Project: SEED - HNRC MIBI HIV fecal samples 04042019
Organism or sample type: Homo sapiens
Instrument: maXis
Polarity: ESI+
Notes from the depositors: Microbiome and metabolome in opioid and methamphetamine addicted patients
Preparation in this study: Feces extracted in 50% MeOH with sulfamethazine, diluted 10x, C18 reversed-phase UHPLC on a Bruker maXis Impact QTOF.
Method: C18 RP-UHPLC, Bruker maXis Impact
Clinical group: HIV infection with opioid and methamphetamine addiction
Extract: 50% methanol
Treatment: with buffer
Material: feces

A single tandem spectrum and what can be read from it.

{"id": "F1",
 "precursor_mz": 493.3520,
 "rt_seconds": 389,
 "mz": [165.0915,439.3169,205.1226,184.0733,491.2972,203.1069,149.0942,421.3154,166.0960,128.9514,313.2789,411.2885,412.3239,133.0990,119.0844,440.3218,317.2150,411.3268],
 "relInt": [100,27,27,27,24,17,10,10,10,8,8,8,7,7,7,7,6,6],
 "ann": ["C10H13O2+","","C13H17O2+","C9H12O4+•","","C13H15O2+","","","","","","C27H39O3+","","","","","","C28H43O2+"]}
-> Best ion formula, uncertain: C29H49O6+. (p = 0.66)
